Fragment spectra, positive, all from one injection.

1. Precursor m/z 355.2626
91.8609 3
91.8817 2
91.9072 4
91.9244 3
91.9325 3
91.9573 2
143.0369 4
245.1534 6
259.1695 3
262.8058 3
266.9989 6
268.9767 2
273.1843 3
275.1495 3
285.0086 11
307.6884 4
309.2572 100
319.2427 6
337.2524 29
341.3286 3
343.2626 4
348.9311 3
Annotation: Ion C24H35O2+, likely [M+H]+ of C24H34O2; structure open. Estimated probability 0.78. Retention time: 9.1 min.
Peaks:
- 337.2524 C24H33O+ loss of H2O
- 309.2572 C23H33+ loss of CH2O2
- 245.1534 C16H21O2+

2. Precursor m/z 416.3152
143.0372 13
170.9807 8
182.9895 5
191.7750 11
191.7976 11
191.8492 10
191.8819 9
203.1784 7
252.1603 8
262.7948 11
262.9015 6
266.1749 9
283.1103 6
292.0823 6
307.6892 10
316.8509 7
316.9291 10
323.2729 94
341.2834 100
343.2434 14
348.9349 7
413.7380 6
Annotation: Composition C26H42NO3+; not identified further. Class: Steroids and steroid derivatives. Estimated probability 1.00. Retention time: 9.5 min.
Peaks:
- 341.2834 C24H37O+ loss of C2H5NO2
- 323.2729 C24H35+ loss of C2H7NO3
- 266.1749 C15H24NO3+
- 203.1784 C15H23+
- 143.0372 C9H5NO+•
Possible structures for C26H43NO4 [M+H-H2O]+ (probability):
- Glycolithocholic acid, CC(CCC(=O)NCC(=O)O)C1CCC2C3CCC4CC(O)CCC4(C)C3CCC12C, p=30%
- other, p=70%

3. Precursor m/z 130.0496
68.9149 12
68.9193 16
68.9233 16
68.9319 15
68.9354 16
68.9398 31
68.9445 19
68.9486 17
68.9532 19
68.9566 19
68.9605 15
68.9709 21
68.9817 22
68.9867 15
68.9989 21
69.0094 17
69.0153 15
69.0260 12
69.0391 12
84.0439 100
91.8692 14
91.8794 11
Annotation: Composition C5H8NO3+; not identified further. Much of the strong signal is not assigned to this ion. Retention time: 9.7 min.

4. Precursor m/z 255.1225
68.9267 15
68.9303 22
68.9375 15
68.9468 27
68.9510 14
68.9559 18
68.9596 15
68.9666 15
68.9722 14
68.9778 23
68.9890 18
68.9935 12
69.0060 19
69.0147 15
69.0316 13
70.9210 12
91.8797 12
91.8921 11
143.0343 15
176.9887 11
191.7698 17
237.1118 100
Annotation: Ion formula probably C13H19O5+. This scan alone may not settle the call. Much of the strong signal is not assigned to this ion. Retention time: 9.7 min.

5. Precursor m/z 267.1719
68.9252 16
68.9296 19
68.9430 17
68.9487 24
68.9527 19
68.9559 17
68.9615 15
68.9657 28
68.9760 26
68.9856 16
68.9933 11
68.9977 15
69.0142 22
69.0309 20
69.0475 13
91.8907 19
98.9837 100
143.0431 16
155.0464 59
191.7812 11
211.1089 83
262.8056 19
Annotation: Tentatively Tributyl phosphate, CCCCOP(=O)(OCCCC)OCCCC (C12H27O4P, [M+H]+). Much of the strong signal is not assigned to this ion. Retention time: 10.5 min.

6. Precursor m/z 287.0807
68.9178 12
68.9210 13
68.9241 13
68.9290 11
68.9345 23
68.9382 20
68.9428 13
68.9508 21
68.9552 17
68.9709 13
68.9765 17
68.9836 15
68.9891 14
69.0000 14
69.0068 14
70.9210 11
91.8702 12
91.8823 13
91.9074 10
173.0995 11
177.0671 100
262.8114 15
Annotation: Ion formula probably C9H21O6P2+. This scan alone may not settle the call. Much of the strong signal is not assigned to this ion. Retention time: 10.8 min.

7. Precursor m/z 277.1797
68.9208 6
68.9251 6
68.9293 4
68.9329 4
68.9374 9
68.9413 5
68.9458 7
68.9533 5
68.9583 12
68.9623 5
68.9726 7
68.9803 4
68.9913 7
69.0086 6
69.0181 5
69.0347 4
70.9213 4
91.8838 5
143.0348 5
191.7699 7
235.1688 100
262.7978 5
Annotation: Ion formula probably C17H25O3+. Estimated probability 0.84. Retention time: 10.8 min.
Peaks:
- 235.1688 C15H23O2+ loss of C2H2O

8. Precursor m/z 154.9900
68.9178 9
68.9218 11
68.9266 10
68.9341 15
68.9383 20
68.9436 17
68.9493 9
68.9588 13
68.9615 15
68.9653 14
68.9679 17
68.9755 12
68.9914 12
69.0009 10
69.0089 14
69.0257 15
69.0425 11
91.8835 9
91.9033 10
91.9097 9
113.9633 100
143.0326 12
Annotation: Reads as inorganic or metal-containing ion. Estimated probability 0.65. Retention time: 11.1 min.

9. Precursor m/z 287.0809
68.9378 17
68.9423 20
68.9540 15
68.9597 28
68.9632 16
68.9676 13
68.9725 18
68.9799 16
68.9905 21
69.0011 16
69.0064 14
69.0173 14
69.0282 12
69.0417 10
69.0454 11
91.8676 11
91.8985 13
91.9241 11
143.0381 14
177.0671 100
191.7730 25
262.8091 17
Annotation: Ion formula probably C9H21O6P2+. This scan alone may not settle the call. Much of the strong signal is not assigned to this ion. Retention time: 11.6 min.

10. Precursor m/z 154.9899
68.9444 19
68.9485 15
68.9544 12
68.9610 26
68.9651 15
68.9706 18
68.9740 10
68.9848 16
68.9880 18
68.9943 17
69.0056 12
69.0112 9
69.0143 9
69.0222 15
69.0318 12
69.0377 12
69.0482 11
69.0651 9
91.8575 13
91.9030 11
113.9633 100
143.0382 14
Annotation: Reads as inorganic or metal-containing ion. This scan alone may not settle the call. Estimated probability 0.77. Retention time: 11.9 min.

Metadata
Species: Homo sapiens
MS platform: LTQ Orbitrap
Time: 120 min
Method: positive ionization, DDA, LTQ Orbitrap
Treatment: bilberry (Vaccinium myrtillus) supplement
Material: urine
Project: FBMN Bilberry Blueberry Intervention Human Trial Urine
